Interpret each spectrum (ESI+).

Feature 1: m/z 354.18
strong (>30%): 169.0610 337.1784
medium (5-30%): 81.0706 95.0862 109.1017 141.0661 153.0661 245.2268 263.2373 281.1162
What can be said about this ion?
By mass alone: 169.0610 C7H9N2O3+, 153.0661 C7H9N2O2+, 141.0661 C6H9N2O2+, 109.1017 C8H13+, 95.0862 C7H11+. No confident formula. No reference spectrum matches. Eluted at 3203 s.

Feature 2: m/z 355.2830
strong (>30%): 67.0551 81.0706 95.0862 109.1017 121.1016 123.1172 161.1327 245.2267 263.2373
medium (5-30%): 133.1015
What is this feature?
By mass alone: 133.1015 C10H13+, 123.1172 C9H15+, 121.1016 C9H13+, 109.1017 C8H13+, 95.0862 C7H11+. No confident formula. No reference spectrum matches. Eluted at 3204 s.

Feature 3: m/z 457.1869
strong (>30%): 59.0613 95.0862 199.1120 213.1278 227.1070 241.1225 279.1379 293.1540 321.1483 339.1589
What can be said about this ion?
Likely calcium adduct ion: CaC16H35NO11+. (p = 0.63). Eluted at 3204 s.

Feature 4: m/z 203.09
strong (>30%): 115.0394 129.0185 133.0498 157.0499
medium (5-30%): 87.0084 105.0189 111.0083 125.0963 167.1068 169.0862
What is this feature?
By mass alone: 157.0499 C7H9O4+, 133.0498 C5H9O4+, 129.0185 C5H5O4+, 125.0963 C8H13O+, 115.0394 C5H7O3+. No confident formula. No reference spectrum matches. Eluted at 3205 s.

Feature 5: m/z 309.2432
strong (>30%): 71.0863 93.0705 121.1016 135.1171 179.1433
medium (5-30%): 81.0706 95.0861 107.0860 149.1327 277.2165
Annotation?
By mass alone: 149.1327 C11H17+, 135.1171 C10H15+, 121.1016 C9H13+, 107.0860 C8H11+, 95.0861 C7H11+, 93.0705 C7H9+. No confident formula. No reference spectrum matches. Eluted at 3205 s.

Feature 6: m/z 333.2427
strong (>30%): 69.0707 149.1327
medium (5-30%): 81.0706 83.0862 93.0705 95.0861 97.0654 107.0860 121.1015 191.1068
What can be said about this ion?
By mass alone: 149.1327 C11H17+, 121.1015 C9H13+, 107.0860 C8H11+, 97.0654 C6H9O+, 95.0861 C7H11+, 93.0705 C7H9+. No confident formula. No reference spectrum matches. Eluted at 3206 s.

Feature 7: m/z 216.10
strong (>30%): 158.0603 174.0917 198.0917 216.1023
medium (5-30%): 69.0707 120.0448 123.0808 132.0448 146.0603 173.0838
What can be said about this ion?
By mass alone: 123.0808 C8H11O+. No confident formula. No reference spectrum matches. Eluted at 3207 s.

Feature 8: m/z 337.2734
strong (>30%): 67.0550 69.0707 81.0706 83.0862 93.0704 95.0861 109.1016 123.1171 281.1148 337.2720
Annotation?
By mass alone: 123.1171 C9H15+, 109.1016 C8H13+, 95.0861 C7H11+, 93.0704 C7H9+. No confident formula. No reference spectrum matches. Eluted at 3209 s.

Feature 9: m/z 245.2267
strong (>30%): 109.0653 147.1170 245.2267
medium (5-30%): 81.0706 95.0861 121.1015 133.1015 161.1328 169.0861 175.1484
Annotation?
By mass alone: 161.1328 C12H17+, 147.1170 C11H15+, 133.1015 C10H13+, 121.1015 C9H13+, 95.0861 C7H11+. No confident formula. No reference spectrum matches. Eluted at 3209 s.

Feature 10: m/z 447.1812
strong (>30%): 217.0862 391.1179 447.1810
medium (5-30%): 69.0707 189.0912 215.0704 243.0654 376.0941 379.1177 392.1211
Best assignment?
No confident formula. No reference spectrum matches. Eluted at 3210 s.

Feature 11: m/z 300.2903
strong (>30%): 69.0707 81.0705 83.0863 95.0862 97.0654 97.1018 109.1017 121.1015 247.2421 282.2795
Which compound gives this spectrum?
By mass alone: 97.1018 C7H13+, 97.0654 C6H9O+, 95.0862 C7H11+. No confident formula. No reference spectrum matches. Eluted at 3210 s.

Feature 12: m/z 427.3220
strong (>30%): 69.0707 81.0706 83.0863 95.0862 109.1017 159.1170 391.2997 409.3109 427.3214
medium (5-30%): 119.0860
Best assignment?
By mass alone: 159.1170 C12H15+, 119.0860 C9H11+, 109.1017 C8H13+, 95.0862 C7H11+. No confident formula. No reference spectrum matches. Eluted at 3211 s.

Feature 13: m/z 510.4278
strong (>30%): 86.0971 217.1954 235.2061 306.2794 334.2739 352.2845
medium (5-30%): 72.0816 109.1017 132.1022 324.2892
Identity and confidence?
By mass alone: 132.1022 C6H14NO2+, 109.1017 C8H13+. No confident formula. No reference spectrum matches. Eluted at 3213 s.

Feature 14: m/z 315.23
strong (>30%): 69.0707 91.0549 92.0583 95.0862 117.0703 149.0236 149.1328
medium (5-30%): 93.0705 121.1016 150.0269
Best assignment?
By mass alone: 149.1328 C11H17+, 121.1016 C9H13+, 95.0862 C7H11+, 93.0705 C7H9+. No confident formula. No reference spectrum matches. Eluted at 3213 s.

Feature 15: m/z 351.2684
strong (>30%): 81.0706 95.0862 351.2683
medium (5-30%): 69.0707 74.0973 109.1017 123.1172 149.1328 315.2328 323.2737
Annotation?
By mass alone: 149.1328 C11H17+, 123.1172 C9H15+, 109.1017 C8H13+, 95.0862 C7H11+. No confident formula. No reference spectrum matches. Eluted at 3215 s.

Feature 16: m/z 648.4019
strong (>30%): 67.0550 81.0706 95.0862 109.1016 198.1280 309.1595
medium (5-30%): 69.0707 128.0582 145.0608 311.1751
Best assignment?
By mass alone: 145.0608 C5H9N2O3+, 109.1016 C8H13+, 95.0862 C7H11+. No confident formula. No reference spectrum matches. Eluted at 3216 s.

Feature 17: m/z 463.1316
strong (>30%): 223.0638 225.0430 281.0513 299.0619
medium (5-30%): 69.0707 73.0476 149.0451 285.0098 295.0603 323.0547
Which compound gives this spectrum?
By mass alone: 149.0451 C5H9O5+. No confident formula. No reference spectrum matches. Eluted at 3219 s.

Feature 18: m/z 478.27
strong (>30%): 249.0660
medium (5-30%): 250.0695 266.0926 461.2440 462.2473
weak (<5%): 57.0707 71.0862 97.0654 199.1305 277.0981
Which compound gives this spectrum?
No confident formula. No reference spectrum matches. Eluted at 3227 s.

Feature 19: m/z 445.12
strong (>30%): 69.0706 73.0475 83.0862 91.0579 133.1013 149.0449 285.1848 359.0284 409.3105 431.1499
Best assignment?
Likely metal adduct ion. (p = 0.82). Eluted at 3228 s.

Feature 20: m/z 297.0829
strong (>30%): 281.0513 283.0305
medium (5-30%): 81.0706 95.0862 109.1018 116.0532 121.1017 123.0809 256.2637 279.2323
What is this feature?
By mass alone: 95.0862 C7H11+. No confident formula. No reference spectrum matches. Eluted at 3229 s.

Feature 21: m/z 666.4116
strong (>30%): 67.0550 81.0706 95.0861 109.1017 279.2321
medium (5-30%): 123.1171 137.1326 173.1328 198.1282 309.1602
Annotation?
By mass alone: 173.1328 C13H17+, 137.1326 C10H17+, 123.1171 C9H15+, 109.1017 C8H13+, 95.0861 C7H11+. No confident formula. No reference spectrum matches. Eluted at 3230 s.

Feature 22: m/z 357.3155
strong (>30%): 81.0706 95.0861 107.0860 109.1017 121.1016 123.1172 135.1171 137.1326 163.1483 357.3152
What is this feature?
By mass alone: 163.1483 C12H19+, 137.1326 C10H17+, 135.1171 C10H15+, 123.1172 C9H15+, 121.1016 C9H13+, 109.1017 C8H13+, 107.0860 C8H11+, 95.0861 C7H11+. No confident formula. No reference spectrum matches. Eluted at 3231 s.

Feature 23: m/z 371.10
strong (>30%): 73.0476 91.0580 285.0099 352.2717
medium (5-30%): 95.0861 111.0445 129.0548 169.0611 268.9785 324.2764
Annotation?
Likely metal adduct ion. (p = 0.96). Eluted at 3231 s.

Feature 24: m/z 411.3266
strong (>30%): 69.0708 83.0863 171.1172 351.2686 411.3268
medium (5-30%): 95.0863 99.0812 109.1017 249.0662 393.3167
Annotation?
By mass alone: 171.1172 C13H15+, 109.1017 C8H13+. No confident formula. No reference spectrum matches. Eluted at 3235 s.

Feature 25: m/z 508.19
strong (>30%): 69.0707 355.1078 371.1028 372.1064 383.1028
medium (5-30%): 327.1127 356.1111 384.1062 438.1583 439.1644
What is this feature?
Likely calcium adduct ion: CaC18H36N4O8S+. (p = 0.58). Eluted at 3235 s.

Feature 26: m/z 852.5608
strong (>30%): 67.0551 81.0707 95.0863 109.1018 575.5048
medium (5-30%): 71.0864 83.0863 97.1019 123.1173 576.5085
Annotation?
By mass alone: 123.1173 C9H15+, 109.1018 C8H13+, 97.1019 C7H13+. No confident formula. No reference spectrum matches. Eluted at 3235 s.

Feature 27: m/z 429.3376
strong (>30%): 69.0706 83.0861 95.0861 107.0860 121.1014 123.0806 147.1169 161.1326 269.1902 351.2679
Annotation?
By mass alone: 161.1326 C12H17+, 147.1169 C11H15+, 123.0806 C8H11O+, 121.1014 C9H13+, 107.0860 C8H11+, 95.0861 C7H11+, 83.0861 C6H11+. No confident formula. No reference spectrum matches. Eluted at 3235 s.

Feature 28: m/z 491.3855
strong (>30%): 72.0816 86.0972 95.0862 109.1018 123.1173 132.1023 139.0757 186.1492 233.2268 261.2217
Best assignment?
By mass alone: 139.0757 C8H11O2+, 132.1023 C6H14NO2+, 123.1173 C9H15+, 109.1018 C8H13+, 95.0862 C7H11+. No confident formula. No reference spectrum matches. Eluted at 3239 s.

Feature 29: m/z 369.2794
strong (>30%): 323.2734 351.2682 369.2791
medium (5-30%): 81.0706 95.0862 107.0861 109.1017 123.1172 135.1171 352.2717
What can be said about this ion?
By mass alone: 135.1171 C10H15+, 123.1172 C9H15+, 109.1017 C8H13+, 107.0861 C8H11+, 95.0862 C7H11+. No confident formula. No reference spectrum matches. Eluted at 3241 s.

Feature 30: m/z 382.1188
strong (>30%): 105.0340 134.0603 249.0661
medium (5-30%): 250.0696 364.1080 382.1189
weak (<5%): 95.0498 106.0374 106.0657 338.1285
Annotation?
No confident formula. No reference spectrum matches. Eluted at 3242 s.

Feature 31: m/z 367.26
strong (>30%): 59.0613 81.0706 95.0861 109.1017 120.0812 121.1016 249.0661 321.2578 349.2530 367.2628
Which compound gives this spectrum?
By mass alone: 121.1016 C9H13+, 120.0812 C8H10N+, 109.1017 C8H13+, 95.0861 C7H11+. Possible markers: 120.0812 (phenylalanine immonium). No confident formula. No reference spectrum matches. Eluted at 3243 s.

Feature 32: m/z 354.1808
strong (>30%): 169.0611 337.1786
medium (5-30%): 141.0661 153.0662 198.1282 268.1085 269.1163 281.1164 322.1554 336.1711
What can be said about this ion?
By mass alone: 169.0611 C7H9N2O3+, 153.0662 C7H9N2O2+, 141.0661 C6H9N2O2+. No confident formula. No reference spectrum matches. Eluted at 3244 s.

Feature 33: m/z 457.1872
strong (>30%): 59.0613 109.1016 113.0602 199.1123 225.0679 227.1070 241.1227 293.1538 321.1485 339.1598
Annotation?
By mass alone: 113.0602 C6H9O2+, 109.1016 C8H13+. No confident formula. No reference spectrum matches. Eluted at 3245 s.

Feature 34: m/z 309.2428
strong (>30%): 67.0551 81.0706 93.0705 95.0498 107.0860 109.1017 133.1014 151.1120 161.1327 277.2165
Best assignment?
By mass alone: 161.1327 C12H17+, 151.1120 C10H15O+, 133.1014 C10H13+, 109.1017 C8H13+, 107.0860 C8H11+, 95.0498 C6H7O+, 93.0705 C7H9+. No confident formula. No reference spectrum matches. Eluted at 3245 s.

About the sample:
Source: Aspergillus terreus
MS platform: Q Exactive
Study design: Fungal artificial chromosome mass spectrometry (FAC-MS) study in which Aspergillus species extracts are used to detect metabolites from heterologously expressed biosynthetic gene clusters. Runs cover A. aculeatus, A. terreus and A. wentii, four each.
Dataset: FAC-MS A terreus
